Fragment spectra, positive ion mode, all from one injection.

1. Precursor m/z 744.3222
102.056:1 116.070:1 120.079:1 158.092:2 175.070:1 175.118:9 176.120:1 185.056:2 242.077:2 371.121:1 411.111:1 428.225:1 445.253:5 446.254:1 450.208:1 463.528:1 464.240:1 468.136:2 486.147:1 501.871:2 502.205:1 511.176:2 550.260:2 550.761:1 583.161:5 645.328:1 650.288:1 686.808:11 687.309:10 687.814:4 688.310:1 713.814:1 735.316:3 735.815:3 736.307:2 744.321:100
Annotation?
Low-mass fragments fit 116.070 C5H10NO2+. Retention 3.7 min.

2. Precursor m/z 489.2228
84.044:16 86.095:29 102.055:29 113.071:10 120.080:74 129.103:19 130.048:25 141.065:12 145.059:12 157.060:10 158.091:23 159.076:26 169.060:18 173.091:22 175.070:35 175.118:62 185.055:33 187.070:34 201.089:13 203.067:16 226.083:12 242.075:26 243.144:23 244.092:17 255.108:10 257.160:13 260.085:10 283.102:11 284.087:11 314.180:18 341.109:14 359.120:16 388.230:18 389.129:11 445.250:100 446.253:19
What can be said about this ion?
Low-mass fragments fit 145.059 C5H9N2O3+, 120.080 C8H10N+, 113.071 C5H9N2O+, 102.055 C4H8NO2+, 86.095 C5H12N+, 84.044 C4H6NO+. Retention 3.8 min.

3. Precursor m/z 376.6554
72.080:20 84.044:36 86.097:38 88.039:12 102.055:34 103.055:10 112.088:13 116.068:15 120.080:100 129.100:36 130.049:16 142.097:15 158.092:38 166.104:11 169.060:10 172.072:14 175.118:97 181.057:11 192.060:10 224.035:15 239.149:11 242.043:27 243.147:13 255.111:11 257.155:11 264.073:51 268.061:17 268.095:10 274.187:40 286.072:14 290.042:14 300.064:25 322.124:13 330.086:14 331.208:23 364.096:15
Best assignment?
Low-mass fragments fit 130.049 C5H8NO3+, 120.080 C8H10N+, 102.055 C4H8NO2+, 88.039 C3H6NO2+, 86.097 C5H12N+, 84.044 C4H6NO+, 72.080 C4H10N+. Retention 3.8 min.

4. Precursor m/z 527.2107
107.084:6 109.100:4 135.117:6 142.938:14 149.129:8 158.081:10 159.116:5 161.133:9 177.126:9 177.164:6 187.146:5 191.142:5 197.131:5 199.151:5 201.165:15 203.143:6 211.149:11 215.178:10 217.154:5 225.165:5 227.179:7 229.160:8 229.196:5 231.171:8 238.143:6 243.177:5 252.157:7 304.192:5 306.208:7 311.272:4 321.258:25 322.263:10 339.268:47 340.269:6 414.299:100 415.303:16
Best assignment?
Low-mass fragments fit 159.116 C12H15+, 107.084 C8H11+. Retention 5.3 min.

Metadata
Organism: Homo sapiens
Instrument: maXis
Preparation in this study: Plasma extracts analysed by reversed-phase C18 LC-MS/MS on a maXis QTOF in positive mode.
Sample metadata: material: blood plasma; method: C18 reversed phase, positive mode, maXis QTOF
Data set: ONR - Human-Plasma - QTOF
